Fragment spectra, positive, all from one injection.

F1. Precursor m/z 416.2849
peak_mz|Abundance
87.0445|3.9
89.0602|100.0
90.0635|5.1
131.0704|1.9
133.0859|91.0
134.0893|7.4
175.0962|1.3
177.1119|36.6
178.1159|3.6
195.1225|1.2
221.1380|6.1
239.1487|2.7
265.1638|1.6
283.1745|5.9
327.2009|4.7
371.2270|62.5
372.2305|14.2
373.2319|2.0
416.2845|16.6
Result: Losses from the precursor: C2H7N to 371.2270. Ion C18H42NO9+, likely [M+NH4]+ of C18H38O9; structure open. Likely class: Organooxygen compounds. Estimated probability 0.84. Observed at 2.0 min.
Chance of each structure for C18H38O9 [M+NH4]+: 0.41 3,6,9,12,15,18,21,24-octaoxahexacosan-1-ol, CCOCCOCCOCCOCCOCCOCCOCCOCCO | 0.59 other

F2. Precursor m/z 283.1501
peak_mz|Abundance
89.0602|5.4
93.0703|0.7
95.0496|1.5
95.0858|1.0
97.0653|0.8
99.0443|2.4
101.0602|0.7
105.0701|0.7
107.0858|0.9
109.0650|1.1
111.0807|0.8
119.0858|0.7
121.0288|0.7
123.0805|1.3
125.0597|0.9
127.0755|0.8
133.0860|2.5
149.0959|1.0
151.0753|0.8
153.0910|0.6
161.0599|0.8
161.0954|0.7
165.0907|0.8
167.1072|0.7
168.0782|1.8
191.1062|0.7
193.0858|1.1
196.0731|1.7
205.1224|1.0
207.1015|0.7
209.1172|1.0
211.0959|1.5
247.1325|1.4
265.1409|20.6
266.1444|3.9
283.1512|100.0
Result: Losses from the precursor: H2O to 265.1409. Ion C13H24NaO5+, likely [M+Na]+ of C13H24O5; structure open. Estimated probability 0.84. Observed at 2.0 min.

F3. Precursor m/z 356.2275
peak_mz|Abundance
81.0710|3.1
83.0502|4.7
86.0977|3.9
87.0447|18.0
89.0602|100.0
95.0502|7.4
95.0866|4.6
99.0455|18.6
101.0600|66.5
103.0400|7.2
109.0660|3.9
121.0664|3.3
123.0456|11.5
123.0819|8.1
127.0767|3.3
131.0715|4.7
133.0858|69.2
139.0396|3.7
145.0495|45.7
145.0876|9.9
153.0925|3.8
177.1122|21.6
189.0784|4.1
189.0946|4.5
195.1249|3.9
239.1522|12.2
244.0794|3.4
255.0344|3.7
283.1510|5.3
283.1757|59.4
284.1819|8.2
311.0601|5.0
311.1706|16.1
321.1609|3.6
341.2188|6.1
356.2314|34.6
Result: Losses from the precursor: C2H7N to 311.1706. Fragments: 283.1757 C12H27O7+, 177.1122 C8H17O4+, 145.0495 C6H9O4+, 133.0858 C6H13O3+, 101.0600 C5H9O2+, 89.0602 C4H9O2+. Ion C15H34NO8+, likely [M+NH4]+ of C15H30O8; structure open. Estimated probability 0.81. Observed at 2.0 min.

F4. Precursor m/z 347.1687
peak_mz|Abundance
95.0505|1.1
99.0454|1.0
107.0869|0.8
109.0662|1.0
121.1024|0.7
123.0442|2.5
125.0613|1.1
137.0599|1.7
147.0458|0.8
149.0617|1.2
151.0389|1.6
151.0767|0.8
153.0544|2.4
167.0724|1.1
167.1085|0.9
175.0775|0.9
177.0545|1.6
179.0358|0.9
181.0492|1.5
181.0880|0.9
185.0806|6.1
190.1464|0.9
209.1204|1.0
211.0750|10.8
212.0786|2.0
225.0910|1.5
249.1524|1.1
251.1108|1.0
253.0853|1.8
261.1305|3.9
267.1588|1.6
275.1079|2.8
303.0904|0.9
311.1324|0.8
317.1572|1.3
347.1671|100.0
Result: Tentative composition C14H28NaO8+. Another ion of the same compound would help confirm this. Observed at 2.1 min.

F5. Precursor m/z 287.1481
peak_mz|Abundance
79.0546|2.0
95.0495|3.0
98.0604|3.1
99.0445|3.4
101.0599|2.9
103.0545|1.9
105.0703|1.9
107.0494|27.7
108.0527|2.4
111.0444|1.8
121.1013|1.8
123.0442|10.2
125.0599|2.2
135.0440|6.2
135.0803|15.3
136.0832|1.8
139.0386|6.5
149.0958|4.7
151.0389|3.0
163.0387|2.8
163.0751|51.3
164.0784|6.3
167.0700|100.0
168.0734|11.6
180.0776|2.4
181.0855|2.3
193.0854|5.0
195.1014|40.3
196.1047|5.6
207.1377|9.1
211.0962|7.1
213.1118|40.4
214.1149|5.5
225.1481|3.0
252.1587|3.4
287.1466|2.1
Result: Assigned ions: 213.1118 C11H17O4+, 195.1014 C11H15O3+, 167.0700 C9H11O3+, 107.0494 C7H7O+. Ion C14H23O6+, likely [M+H]+ of C14H22O6; structure open. Estimated probability 0.88. Observed at 2.1 min.
Chance of each structure for C14H22O6 [M+H]+: 0.14 COc1cc(CCCO)cc(OC)c1OC(CO)CO | 0.86 other

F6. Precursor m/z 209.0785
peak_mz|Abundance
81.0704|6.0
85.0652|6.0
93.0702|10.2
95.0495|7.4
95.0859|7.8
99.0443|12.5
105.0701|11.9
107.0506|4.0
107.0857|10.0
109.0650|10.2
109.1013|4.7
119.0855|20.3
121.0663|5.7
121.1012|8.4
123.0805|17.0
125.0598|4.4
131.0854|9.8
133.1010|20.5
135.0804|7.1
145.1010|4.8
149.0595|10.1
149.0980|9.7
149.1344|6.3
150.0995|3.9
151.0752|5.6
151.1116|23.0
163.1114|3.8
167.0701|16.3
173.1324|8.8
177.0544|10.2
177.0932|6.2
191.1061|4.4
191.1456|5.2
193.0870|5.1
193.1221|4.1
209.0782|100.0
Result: By mass alone: 123.0805 C8H11O+, 109.0650 C7H9O+, 107.0857 C8H11+, 99.0443 C5H7O2+, 93.0702 C7H9+. Observed at 2.1 min.

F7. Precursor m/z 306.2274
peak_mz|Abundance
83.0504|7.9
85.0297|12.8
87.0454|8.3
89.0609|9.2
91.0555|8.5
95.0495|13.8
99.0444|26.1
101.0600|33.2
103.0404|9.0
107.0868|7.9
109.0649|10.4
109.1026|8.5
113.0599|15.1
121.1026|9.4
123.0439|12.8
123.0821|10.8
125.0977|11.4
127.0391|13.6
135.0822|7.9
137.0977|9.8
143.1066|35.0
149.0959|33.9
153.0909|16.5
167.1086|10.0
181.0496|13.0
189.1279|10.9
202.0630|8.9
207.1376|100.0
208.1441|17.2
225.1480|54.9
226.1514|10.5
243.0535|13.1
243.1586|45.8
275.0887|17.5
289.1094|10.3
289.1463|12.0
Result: Ion C15H32NO5+, likely [M+NH4]+ of C15H28O5; structure open. This scan alone may not settle the call. Estimated probability 0.77. Observed at 2.1 min.

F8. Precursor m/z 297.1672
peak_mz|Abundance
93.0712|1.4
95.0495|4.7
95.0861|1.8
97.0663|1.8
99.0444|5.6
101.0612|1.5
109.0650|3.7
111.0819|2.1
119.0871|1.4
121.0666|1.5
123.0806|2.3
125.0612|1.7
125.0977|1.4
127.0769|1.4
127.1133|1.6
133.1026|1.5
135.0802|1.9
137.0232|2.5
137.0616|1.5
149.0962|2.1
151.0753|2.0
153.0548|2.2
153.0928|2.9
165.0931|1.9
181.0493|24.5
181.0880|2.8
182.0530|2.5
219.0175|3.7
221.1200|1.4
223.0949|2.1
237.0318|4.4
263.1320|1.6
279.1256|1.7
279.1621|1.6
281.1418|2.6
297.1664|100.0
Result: By mass alone: 99.0444 C5H7O2+, 95.0861 C7H11+, 95.0495 C6H7O+. Observed at 2.1 min.

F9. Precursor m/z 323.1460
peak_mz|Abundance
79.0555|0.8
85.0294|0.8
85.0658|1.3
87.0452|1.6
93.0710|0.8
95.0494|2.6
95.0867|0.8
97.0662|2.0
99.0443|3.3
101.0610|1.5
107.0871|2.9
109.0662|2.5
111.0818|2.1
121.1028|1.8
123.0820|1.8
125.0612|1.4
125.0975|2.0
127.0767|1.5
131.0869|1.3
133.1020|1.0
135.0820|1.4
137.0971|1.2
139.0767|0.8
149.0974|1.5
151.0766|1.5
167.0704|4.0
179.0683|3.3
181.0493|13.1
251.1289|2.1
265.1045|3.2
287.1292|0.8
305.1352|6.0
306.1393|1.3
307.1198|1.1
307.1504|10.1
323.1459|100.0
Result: Losses from the precursor: H2O to 305.1352. Tentative composition C15H24NaO6+. This scan alone may not settle the call. Observed at 2.1 min.

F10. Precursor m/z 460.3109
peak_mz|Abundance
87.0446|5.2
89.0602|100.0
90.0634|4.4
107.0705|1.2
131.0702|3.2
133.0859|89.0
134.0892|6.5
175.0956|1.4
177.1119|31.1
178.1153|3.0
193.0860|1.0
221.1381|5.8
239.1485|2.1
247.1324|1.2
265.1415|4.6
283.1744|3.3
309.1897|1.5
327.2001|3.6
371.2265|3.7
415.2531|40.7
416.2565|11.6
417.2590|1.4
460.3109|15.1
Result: Losses from the precursor: C2H7N to 415.2531. Main product ions: 133.0859 C6H13O3+, 89.0602 C4H9O2+. Tentatively PEG-10EO, CCOCCOCCOCCOCCOCCOCCOCCOCCOCCO (C20H42O10, [M+NH4]+). Estimated probability 0.55. Observed at 2.1 min.
Chance of each structure for C20H42O10 [M+NH4]+: 0.55 PEG-10EO, CCOCCOCCOCCOCCOCCOCCOCCOCCOCCO | 0.45 other

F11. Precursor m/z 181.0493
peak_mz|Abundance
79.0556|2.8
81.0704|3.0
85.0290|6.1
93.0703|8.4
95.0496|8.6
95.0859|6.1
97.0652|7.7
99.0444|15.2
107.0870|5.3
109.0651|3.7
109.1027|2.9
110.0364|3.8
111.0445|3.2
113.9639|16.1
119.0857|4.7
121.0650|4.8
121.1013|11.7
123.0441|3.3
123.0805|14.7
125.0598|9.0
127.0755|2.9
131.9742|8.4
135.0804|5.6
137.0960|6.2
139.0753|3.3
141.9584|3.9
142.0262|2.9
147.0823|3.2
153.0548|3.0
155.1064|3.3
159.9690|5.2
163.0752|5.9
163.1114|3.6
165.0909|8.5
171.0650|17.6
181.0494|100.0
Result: Losses from the precursor: CO to 153.0548, C3H2O3 to 95.0496. Main product ions: 125.0598 C7H9O2+, 99.0444 C5H7O2+, 97.0652 C6H9O+, 95.0496 C6H7O+, 93.0703 C7H9+, 85.0290 C4H5O2+. Ion formula C9H9O4+; adduct and structure open. Observed at 2.2 min.

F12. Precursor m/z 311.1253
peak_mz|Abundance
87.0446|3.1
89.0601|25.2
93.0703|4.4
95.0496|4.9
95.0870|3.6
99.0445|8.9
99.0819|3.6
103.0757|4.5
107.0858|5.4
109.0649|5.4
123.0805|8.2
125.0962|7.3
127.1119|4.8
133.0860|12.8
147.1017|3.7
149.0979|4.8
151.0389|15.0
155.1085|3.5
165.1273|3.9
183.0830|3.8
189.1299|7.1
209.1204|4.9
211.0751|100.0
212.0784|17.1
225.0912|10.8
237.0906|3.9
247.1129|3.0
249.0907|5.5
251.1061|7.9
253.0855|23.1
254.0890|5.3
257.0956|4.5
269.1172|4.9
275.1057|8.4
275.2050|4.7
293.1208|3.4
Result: By mass alone: 133.0860 C6H13O3+, 125.0962 C8H13O+, 123.0805 C8H11O+, 99.0445 C5H7O2+, 89.0601 C4H9O2+. Commonly read as 89.0601 (polyethylene glycol unit), though other structures fit. Formula candidates: C17H20NaO4+, score 0.09. Observed at 2.2 min.

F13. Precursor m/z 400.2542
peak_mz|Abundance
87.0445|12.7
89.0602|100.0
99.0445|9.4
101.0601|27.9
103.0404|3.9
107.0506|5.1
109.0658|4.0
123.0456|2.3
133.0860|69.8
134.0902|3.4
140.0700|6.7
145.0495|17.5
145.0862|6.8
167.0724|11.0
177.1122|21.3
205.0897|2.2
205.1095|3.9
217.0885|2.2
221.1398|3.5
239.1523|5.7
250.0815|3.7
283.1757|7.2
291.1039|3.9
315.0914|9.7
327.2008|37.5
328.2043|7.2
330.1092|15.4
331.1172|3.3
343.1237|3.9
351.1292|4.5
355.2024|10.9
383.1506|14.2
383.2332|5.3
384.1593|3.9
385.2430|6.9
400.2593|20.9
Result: Peaks explained: 327.2008 C14H31O8+, 133.0860 C6H13O3+, 89.0602 C4H9O2+. Ion C17H38NO9+, likely [M+NH4]+ of C17H34O9; structure open. Estimated probability 0.81. Observed at 2.2 min.
Chance of each structure for C17H34O9 [M+NH4]+: 0.24 CCOC(=O)CCOCCOCCOCCOCCOCCOCCO | 0.11 OCCOCCOCCOCCOCCOCCOCCOCC1CO1 | 0.65 other

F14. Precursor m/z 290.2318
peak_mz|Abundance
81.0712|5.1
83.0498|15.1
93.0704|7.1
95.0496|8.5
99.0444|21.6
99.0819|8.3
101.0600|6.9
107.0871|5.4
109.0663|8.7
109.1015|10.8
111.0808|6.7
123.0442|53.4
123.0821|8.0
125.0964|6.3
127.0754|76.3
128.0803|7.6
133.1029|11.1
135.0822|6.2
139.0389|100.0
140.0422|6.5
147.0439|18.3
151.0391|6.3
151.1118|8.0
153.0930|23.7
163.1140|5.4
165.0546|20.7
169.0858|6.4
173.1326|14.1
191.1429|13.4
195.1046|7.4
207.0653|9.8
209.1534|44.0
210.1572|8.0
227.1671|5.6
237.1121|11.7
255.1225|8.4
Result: By mass alone: 101.0600 C5H9O2+, 83.0498 C5H7O+. Observed at 2.2 min.

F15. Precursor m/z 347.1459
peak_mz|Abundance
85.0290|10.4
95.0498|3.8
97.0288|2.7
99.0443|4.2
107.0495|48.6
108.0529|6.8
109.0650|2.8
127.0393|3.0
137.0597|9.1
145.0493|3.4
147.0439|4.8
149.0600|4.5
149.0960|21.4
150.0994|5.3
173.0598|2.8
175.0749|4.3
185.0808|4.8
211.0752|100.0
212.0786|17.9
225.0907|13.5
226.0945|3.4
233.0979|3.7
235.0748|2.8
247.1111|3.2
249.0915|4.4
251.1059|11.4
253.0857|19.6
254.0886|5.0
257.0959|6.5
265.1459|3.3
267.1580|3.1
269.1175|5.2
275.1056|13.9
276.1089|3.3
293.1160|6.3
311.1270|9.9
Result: By mass alone: 149.0960 C10H13O+, 107.0495 C7H7O+, 85.0290 C4H5O2+. Formula candidates: C17H24NaO6+, score 0.08. Observed at 2.2 min.

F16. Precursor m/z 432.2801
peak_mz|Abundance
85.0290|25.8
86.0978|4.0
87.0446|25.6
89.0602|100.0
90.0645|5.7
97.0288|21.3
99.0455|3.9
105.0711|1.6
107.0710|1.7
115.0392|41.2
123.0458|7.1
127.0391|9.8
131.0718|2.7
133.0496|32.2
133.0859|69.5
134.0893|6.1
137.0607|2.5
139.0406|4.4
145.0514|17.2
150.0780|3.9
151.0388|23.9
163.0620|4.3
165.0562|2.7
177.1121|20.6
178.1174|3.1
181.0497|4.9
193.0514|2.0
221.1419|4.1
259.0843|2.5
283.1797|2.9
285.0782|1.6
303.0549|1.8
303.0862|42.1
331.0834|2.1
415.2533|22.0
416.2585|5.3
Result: Losses from the precursor: NH3 to 415.2533. Assigned ions: 133.0859 C6H13O3+, 115.0392 C5H7O3+, 89.0602 C4H9O2+. Likely Nonaethylene glycol, OCCOCCOCCOCCOCCOCCOCCOCCOCCO (C18H38O10, [M+NH4]+). Estimated probability 0.74. Observed at 2.2 min.
Chance of each structure for C18H38O10 [M+NH4]+: 0.74 Nonaethylene glycol, OCCOCCOCCOCCOCCOCCOCCOCCOCCO | 0.26 other

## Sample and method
Source given for the study: environmental samples
Mass spectrometer: Q Exactive
Preparation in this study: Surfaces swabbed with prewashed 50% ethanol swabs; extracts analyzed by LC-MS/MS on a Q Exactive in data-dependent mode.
Setting: roommates apartment
Material: surface swab
Extract: 50% ethanol swab
Project: MS Human Habitat Group 4
Keywords: Room, floor, furniture, environment
Repository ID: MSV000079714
